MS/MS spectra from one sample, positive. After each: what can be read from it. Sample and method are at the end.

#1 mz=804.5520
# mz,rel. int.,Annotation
123.1199,109,
146.9831,915,C4H4O4P+
161.0662,124,
192.8832,138,
207.0477,142,
211.9716,102,C5H4NNaO5P+
240.9860,98,C7H7NaO6P+
256.1322,93,
319.2012,122,
450.2028,145,C21H34NNaO6P+
465.2375,120,
503.3352,145,
524.3001,122,
599.5004,115,
600.5157,106,
621.4848,1000,
622.4836,475,
623.4701,153,
623.4946,190,
641.4872,120,
717.2002,93,
717.4409,406,C39H67NaO8P+
718.4344,124,
745.4688,247,
746.4716,248,C40H70NNaO8P+
747.4732,257,
793.2181,94,
804.5521,374,C44H80NNaO8P+ precursor
Best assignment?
Likely formula C44H80NO8P ([M+Na]+, ion C44H80NNaO8P+). Class: Glycerophospholipids. RT = 391 s

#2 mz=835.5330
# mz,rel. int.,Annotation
96.0910,89,
97.0610,94,
146.9707,88,
151.1087,81,
159.1704,143,
184.0739,84,
193.1290,108,
207.1793,82,
239.2313,137,
263.2422,207,
319.2029,77,
429.8532,83,
465.1121,94,
504.3491,81,
573.5110,96,
574.4859,108,
575.4996,1000,
575.6459,91,
576.4261,78,
576.5114,607,
577.5118,224,
578.5212,128,
621.4938,97,C34H69O9+
629.7155,81,
649.4445,75,C34H66O9P+
719.4659,74,
745.4826,83,
779.5278,99,
What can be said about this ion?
Likely formula C43H79O13P ([M+H]+, ion C43H80O13P+). Class: Glycerophospholipids. RT = 396 s

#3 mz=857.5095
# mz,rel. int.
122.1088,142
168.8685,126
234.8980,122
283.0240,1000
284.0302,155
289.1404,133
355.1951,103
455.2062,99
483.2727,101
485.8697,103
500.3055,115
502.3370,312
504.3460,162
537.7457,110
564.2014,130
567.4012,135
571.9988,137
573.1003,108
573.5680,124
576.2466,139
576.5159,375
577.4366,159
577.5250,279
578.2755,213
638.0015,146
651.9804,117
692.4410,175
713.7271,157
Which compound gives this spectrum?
Best ion formula, uncertain: C43H79NaO13P+. This scan alone may not settle the call. RT = 370 s

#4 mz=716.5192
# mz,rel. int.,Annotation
95.0875,128,
96.0908,207,
109.1023,215,C8H13+
129.1040,105,
139.1501,90,
150.1284,88,C10H16N+
163.1480,131,C12H19+
239.2383,127,C16H31O+
249.0810,86,
264.0634,102,
313.2712,113,C19H37O3+
317.9943,117,
323.2207,92,C19H31O4+
327.2323,129,C22H31O2+
339.2820,78,
411.0744,105,
415.2385,83,
430.1620,91,
502.2007,90,
502.3306,114,C26H49NO6P+
575.4932,1000,
576.5014,268,C36H66NO4+
577.5143,402,
578.5182,346,
578.9468,109,
617.0302,87,
700.8558,79,
713.6078,85,
Which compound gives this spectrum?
Best ion formula, uncertain: C39H75NO8P+. Class: Glycerophospholipids. RT = 388 s

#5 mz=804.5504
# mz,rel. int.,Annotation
115.9663,144,
146.9832,1000,C4H4O4P+
147.0067,162,
163.0183,137,
256.1336,151,C16H18NO2+
263.1266,130,
371.2031,133,
461.2028,201,
476.3330,133,
498.8863,128,
545.0453,175,
553.3126,133,
597.4908,164,
599.4998,135,
601.5063,184,
621.4929,339,
622.4833,135,
623.4969,350,
624.5217,131,
639.0259,219,
680.9886,179,
681.9639,122,
717.4593,208,
745.4581,186,
747.4855,182,
747.5125,170,
760.4342,186,
784.5808,153,
What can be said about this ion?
Tentatively the lipid PC O-36:5;O (C44H80NO8P, [M+Na]+). RT = 374 s

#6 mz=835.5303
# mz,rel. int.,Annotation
98.1074,124,
107.0858,80,C8H11+
109.1009,87,C8H13+
123.1143,83,
124.1223,76,
137.1304,107,
151.1802,84,
184.0732,73,
185.0765,92,
193.0368,109,
195.0840,83,
229.0738,80,
263.2242,86,
313.2807,114,
337.0461,105,C15H14O7P+
337.2752,70,C21H37O3+
378.3343,82,
384.1848,78,
502.3289,178,
524.3790,80,
541.7095,98,
558.4850,76,
575.5051,1000,C37H67O4+
576.5000,426,
577.5166,241,C37H69O4+
578.5241,81,
747.3912,70,
820.5144,82,
What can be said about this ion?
Likely formula C43H79O13P ([M+H]+, ion C43H80O13P+). Class: Glycerophospholipids. RT = 395 s

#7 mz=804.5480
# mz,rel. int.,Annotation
109.1032,156,
146.9843,1000,C4H4O4P+
147.1150,115,
177.1611,156,
203.0448,99,C6H13NaO4P+
229.9796,99,
245.2264,120,C18H29+
361.0001,136,
465.2296,162,
492.7495,147,
502.3308,163,
548.4537,120,
577.5076,105,
599.5089,388,C34H73NaO4P+
600.5255,315,
601.5200,177,
602.5122,156,
621.4816,498,
622.4873,367,
623.5072,292,C41H67O4+
624.5124,192,
718.4407,129,C38H66NNaO8P+
745.4756,360,C41H71NaO8P+
746.4825,201,
747.4819,469,
748.4833,121,
802.5280,201,
804.5584,730,C44H80NNaO8P+ precursor
What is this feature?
Likely formula C44H80NO8P ([M+Na]+, ion C44H80NNaO8P+). RT = 390 s

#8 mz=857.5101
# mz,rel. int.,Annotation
149.1350,91,
184.0720,90,
256.1041,67,
265.2376,83,
283.0211,1000,
284.0055,89,
285.0053,78,
319.2028,87,
392.8783,71,
502.3310,167,
503.0742,100,
509.3216,101,
573.5229,76,
575.5032,171,
576.2751,96,
577.5218,118,C37H69O4+
582.3402,82,
585.0370,70,
599.5394,76,
627.2344,73,
643.3716,74,
667.4766,76,
725.3838,69,
739.4244,74,
743.4661,66,
781.4489,72,
815.6183,71,
857.5198,115,C43H79NaO13P+ precursor
What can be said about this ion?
Tentatively the lipid PI 34:2 (C43H79O13P, [M+Na]+). This scan alone may not settle the call. RT = 389 s

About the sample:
Mass spectrometer: maXis
Method: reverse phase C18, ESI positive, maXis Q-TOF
Run type: blank
Dataset: IIN - Fungus-growing T. septentrionalis Gardens Extracts LC-MS/MS
